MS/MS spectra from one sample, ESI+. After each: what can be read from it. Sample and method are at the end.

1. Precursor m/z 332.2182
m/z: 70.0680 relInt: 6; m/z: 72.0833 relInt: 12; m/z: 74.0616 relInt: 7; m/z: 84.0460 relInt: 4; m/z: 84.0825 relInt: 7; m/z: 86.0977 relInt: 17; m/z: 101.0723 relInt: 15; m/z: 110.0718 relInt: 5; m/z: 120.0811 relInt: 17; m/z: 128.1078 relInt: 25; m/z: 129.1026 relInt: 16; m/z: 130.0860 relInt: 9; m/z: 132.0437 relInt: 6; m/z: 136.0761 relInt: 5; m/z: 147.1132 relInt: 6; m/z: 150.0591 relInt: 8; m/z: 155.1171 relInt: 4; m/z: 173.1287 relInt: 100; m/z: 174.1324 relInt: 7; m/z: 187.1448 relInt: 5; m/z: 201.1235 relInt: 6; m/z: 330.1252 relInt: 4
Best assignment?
Ion C15H30N3O5+, likely [M+H]+ of C15H29N3O5; structure open. Elutes at 190 s.
Annotated peaks: 110.0718 = C5H8N3+; 128.1078 = C7H14NO+; 129.1026 = C6H13N2O+; 130.0860 = C6H12NO2+; 136.0761 = C8H10NO+ loss of C7H20N2O4; 147.1132 = C6H15N2O2+ loss of C9H15NO3; 173.1287 = C8H17N2O2+ loss of C7H13NO3; 187.1448 = C9H19N2O2+ loss of C6H11NO3; 201.1235 = C9H17N2O3+ loss of C6H13NO2
Ranked candidates for C15H29N3O5 [M+H]+: Thr-Val-Ile, CCC(C)C(NC(=O)C(NC(=O)C(N)C(C)O)C(C)C)C(=O)O, p=0.19; Thr-Val-Leu, CC(C)CC(NC(=O)C(NC(=O)C(N)C(C)O)C(C)C)C(=O)O, p=0.17; something else, p=0.64

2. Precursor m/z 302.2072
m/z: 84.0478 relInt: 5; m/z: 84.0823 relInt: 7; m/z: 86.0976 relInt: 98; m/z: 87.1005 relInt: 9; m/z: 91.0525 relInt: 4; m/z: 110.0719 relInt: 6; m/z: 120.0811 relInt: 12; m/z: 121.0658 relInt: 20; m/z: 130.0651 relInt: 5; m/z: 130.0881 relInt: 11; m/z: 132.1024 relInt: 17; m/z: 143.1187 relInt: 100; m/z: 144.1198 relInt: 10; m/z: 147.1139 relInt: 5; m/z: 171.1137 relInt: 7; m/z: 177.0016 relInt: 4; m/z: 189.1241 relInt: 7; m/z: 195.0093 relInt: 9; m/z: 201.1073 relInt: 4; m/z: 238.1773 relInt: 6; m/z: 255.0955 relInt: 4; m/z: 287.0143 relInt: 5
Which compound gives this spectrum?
Best ion formula, uncertain: C14H28N3O4+. Elutes at 212 s.
Annotated peaks: 86.0976 = C5H12N+; 110.0719 = C5H8N3+ loss of C9H20O4; 121.0658 = C8H9O+ loss of C6H19N3O3; 130.0651 = C9H8N+ loss of C5H20N2O4; 132.1024 = C6H14NO2+ loss of C8H14N2O2; 143.1187 = C7H15N2O+ loss of C7H13NO3; 147.1139 = C6H15N2O2+ loss of C8H13NO2; 171.1137 = C8H15N2O2+ loss of C6H13NO2; 189.1241 = C8H17N2O3+ loss of C6H11NO; 238.1773 = C9H24N3O4+ loss of C5H4

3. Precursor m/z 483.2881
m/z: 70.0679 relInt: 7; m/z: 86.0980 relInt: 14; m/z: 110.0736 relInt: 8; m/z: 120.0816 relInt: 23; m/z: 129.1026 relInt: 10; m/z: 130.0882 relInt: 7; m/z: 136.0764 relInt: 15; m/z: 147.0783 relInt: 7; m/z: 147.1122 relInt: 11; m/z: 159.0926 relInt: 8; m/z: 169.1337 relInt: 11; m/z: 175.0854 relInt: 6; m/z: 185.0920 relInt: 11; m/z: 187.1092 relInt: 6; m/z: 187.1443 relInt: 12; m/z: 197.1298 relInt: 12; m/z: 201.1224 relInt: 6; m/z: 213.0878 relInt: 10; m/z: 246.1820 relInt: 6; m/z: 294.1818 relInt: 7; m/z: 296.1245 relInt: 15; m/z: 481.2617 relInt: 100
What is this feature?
Small ions: 169.1337 C9H17N2O+, 159.0926 C10H11N2+, 136.0764 C8H10NO+, 129.1026 C6H13N2O+. Possible markers: 136.0764 (tyrosine immonium). Elutes at 214 s.

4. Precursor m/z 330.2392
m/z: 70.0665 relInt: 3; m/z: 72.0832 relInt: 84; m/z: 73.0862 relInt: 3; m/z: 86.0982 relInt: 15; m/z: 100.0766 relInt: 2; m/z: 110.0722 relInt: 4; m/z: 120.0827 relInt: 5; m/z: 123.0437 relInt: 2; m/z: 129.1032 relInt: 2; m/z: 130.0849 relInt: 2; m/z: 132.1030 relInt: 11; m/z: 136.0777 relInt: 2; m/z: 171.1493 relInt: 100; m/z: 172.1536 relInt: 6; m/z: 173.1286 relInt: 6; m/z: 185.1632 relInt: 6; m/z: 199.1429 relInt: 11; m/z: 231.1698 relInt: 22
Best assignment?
Composition C16H32N3O4+; not identified further. A better scan would help confirm this. Elutes at 205 s.

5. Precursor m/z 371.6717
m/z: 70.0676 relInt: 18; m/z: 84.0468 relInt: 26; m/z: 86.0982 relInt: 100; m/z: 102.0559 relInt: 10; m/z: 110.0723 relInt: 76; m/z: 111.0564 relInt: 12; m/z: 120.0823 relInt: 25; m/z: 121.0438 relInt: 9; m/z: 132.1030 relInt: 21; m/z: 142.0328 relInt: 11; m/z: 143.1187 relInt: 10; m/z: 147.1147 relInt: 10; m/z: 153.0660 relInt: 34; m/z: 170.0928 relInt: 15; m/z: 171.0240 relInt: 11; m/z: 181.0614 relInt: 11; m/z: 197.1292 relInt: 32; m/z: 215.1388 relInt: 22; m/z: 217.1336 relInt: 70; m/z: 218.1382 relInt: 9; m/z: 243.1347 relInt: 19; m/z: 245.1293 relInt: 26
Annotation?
Small ions: 170.0928 C7H12N3O2+, 153.0660 C7H9N2O2+, 143.1187 C7H15N2O+. Elutes at 215 s.

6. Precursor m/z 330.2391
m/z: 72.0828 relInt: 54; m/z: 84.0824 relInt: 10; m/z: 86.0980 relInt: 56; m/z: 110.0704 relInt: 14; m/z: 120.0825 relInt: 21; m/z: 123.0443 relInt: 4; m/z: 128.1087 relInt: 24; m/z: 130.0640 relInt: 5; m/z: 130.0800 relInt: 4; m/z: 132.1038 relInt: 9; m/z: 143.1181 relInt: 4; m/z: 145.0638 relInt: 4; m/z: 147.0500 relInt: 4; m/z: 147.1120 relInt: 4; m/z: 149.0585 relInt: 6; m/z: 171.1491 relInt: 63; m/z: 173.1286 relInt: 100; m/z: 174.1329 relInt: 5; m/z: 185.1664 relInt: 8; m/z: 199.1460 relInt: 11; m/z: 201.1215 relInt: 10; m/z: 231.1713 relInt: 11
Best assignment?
Composition C16H32N3O4+; not identified further. A better scan would help confirm this. Elutes at 209 s.

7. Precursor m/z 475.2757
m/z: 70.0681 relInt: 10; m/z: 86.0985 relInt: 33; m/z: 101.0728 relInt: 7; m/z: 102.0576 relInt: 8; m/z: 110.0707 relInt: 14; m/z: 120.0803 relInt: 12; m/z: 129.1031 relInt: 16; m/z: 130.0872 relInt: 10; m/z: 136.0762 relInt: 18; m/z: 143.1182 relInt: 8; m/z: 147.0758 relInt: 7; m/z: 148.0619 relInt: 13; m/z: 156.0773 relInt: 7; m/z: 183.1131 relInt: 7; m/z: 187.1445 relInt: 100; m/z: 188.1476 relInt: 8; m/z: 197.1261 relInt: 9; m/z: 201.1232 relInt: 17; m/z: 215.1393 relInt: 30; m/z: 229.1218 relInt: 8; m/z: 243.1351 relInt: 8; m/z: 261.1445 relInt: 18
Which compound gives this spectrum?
Small ions: 156.0773 C6H10N3O2+, 148.0619 C6H6N5+, 143.1182 C7H15N2O+, 136.0762 C8H10NO+, 129.1031 C6H13N2O+. Possible markers: 136.0762 (tyrosine immonium). Elutes at 193 s.

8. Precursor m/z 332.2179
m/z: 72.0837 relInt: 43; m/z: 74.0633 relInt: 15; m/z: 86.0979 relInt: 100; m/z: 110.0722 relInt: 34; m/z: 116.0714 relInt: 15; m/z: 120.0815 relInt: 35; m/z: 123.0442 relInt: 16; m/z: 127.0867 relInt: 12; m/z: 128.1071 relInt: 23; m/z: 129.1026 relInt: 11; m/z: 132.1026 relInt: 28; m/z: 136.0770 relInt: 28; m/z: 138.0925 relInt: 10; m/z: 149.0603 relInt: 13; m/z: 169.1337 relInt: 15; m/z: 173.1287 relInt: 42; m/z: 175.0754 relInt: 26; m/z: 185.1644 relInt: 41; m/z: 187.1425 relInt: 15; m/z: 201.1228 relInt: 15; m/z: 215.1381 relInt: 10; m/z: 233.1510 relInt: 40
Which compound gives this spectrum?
Ion C15H30N3O5+, likely [M+H]+ of C15H29N3O5; structure open. Elutes at 199 s.
Annotated peaks: 110.0722 = C5H8N3+; 116.0714 = C5H10NO2+; 123.0442 = C7H7O2+; 127.0867 = C6H11N2O+; 128.1071 = C7H14NO+; 129.1026 = C6H13N2O+; 132.1026 = C6H14NO2+; 136.0770 = C8H10NO+ loss of C7H20N2O4; 138.0925 = C8H12NO+ loss of C7H18N2O4; 149.0603 = C9H9O2+ loss of C6H21N3O3; 169.1337 = C9H17N2O+ loss of C6H13NO4; 173.1287 = C8H17N2O2+ loss of C7H13NO3; 175.0754 = C11H11O2+ loss of C4H19N3O3; 185.1644 = C10H21N2O+ loss of C5H9NO4; 233.1510 = C10H21N2O4+ loss of C5H9NO
Ranked candidates for C15H29N3O5 [M+H]+: Val-Thr-Ile, CCC(C)C(NC(=O)C(NC(=O)C(N)C(C)C)C(C)O)C(=O)O, p=0.10; Thr-Val-Leu, CC(C)CC(NC(=O)C(NC(=O)C(N)C(C)O)C(C)C)C(=O)O, p=0.04; Val-Thr-Leu, CC(C)CC(NC(=O)C(NC(=O)C(N)C(C)C)C(C)O)C(=O)O, p=0.03; something else, p=0.83

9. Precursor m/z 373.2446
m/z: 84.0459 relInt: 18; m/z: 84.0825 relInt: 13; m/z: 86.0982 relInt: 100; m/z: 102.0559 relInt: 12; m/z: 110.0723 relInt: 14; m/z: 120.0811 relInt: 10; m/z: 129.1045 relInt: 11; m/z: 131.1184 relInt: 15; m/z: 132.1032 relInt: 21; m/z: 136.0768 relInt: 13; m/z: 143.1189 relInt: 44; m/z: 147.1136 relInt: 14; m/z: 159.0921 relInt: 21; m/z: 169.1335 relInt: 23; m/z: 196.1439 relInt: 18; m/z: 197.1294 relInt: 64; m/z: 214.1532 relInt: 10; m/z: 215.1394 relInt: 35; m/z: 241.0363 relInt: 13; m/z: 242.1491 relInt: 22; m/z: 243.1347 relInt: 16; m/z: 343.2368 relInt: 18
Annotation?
Ion C17H33N4O5+, likely [M+H]+ of C17H32N4O5; structure open. Elutes at 212 s.
Annotated peaks: 102.0559 = C4H8NO2+; 110.0723 = C5H8N3+; 131.1184 = C6H15N2O+; 132.1032 = C6H14NO2+; 136.0768 = C8H10NO+; 143.1189 = C7H15N2O+; 147.1136 = C6H15N2O2+; 159.0921 = C10H11N2+; 169.1335 = C9H17N2O+; 197.1294 = C10H17N2O2+ loss of C7H16N2O3; 215.1394 = C10H19N2O3+ loss of C7H14N2O2; 243.1347 = C11H19N2O4+ loss of C6H14N2O

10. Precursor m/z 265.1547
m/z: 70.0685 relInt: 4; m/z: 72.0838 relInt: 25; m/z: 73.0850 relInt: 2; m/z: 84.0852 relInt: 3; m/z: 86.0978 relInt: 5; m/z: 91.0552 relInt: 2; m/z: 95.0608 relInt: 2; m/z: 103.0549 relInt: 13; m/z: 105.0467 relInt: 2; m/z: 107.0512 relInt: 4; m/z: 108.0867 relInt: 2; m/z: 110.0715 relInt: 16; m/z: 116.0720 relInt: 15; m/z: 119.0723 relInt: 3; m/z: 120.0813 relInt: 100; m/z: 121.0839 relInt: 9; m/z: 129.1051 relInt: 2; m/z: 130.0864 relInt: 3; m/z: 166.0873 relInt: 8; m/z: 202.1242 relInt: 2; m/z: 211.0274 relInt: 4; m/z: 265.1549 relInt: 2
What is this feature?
[M+H]+ of C14H20N2O3; best candidate, uncertain: 2-(5-aminopentanoylamino)-3-phenylpropanoic acid, NCCCCC(=O)NC(Cc1ccccc1)C(=O)O. Class: Carboxylic acids and derivatives. A better scan would help confirm this. Elutes at 189 s.
Annotated peaks: 103.0549 = C8H7+ loss of C6H14N2O3; 166.0873 = C9H12NO2+ loss of C5H9NO; 265.1549 = precursor
Ranked candidates for C14H20N2O3 [M+H]+: 2-(5-aminopentanoylamino)-3-phenylpropanoic acid, NCCCCC(=O)NC(Cc1ccccc1)C(=O)O, p=0.69; something else, p=0.31

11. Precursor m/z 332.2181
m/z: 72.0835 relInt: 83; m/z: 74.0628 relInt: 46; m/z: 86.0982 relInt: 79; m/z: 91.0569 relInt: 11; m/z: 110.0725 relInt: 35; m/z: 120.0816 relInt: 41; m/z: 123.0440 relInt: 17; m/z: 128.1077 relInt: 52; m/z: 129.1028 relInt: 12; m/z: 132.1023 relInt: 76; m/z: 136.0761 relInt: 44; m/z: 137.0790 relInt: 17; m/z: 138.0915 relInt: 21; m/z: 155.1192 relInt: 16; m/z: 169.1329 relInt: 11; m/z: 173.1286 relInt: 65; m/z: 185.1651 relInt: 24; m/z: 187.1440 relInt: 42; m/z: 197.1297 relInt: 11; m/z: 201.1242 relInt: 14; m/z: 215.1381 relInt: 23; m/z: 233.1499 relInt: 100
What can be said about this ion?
[M+H]+ of C15H29N3O5; a weak lead is Ile-Thr-Val, CCC(C)C(N)C(=O)NC(C(=O)NC(C(=O)O)C(C)C)C(C)O or something close to it. Class: Polypeptides. Elutes at 197 s.
Annotated peaks: 123.0440 = C7H7O2+; 128.1077 = C7H14NO+; 129.1028 = C6H13N2O+; 132.1023 = C6H14NO2+; 136.0761 = C8H10NO+ loss of C7H20N2O4; 138.0915 = C8H12NO+ loss of C7H18N2O4; 155.1192 = C8H15N2O+ loss of C7H15NO4; 173.1286 = C8H17N2O2+ loss of C7H13NO3; 185.1651 = C10H21N2O+ loss of C5H9NO4; 187.1440 = C9H19N2O2+ loss of C6H11NO3; 197.1297 = C10H17N2O2+ loss of C5H13NO3; 201.1242 = C9H17N2O3+ loss of C6H13NO2; 233.1499 = C10H21N2O4+ loss of C5H9NO

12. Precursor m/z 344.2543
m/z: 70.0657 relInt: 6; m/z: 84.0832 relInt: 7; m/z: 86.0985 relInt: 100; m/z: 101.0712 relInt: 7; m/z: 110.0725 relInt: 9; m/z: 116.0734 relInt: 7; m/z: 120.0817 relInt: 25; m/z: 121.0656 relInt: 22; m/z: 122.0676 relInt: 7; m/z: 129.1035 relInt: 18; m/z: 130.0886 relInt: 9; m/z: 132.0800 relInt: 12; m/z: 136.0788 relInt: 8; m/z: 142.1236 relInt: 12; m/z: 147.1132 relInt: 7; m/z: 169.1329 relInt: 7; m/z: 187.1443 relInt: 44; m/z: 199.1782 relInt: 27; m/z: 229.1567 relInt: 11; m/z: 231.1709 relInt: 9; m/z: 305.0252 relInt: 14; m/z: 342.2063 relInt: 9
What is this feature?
Composition C17H34N3O4+; not identified further. A better scan would help confirm this. Elutes at 211 s.

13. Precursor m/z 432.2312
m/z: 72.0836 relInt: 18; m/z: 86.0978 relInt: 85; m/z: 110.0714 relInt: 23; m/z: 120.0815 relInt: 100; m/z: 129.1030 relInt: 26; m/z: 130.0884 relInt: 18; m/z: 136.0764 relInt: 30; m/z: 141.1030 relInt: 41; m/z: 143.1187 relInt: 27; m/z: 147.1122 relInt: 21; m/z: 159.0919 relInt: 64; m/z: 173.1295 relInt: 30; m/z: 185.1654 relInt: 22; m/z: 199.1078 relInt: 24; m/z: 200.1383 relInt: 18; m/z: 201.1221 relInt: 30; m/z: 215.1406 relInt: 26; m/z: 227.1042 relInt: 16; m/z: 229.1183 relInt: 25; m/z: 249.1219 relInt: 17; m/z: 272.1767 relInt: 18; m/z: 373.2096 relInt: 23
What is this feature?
Small ions: 173.1295 C8H17N2O2+, 159.0919 C10H11N2+, 143.1187 C7H15N2O+, 141.1030 C7H13N2O+, 136.0764 C8H10NO+, 129.1030 C6H13N2O+, 110.0714 C5H8N3+. Possible markers: 159.0919 (tryptophan immonium), 136.0764 (tyrosine immonium), 110.0714 (histidine immonium). Elutes at 205 s.

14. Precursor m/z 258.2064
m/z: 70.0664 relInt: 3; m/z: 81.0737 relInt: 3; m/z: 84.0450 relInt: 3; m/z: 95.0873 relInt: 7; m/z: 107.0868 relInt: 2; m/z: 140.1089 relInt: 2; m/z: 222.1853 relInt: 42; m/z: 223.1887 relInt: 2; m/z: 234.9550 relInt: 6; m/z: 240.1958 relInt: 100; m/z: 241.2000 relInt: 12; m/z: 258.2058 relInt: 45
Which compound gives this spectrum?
Ion C14H28NO3+, likely [M+H]+ of C14H27NO3; structure open. A better scan would help confirm this. Elutes at 209 s.
Annotated peaks: 222.1853 = C14H24NO+ loss of 2 H2O; 240.1958 = C14H26NO2+ loss of H2O; 258.2058 = precursor
Ranked candidates for C14H27NO3 [M+H]+: CC1NC(CCCCCCCC(=O)O)CCC1O, p=0.11; something else, p=0.89

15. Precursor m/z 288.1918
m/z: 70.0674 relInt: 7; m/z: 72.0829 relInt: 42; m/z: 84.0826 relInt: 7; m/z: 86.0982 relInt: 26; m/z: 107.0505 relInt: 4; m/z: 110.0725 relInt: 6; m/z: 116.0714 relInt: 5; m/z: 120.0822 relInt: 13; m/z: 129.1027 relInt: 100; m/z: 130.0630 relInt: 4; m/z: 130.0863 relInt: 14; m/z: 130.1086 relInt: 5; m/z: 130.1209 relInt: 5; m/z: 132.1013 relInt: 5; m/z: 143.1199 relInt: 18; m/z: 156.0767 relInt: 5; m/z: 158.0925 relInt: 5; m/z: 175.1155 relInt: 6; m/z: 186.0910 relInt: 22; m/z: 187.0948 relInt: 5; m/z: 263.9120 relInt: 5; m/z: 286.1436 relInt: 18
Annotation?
Composition C13H26N3O4+; not identified further. A better scan would help confirm this. Elutes at 192 s.

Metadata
Sample origin: Mus musculus
Instrument: maXis
Preparation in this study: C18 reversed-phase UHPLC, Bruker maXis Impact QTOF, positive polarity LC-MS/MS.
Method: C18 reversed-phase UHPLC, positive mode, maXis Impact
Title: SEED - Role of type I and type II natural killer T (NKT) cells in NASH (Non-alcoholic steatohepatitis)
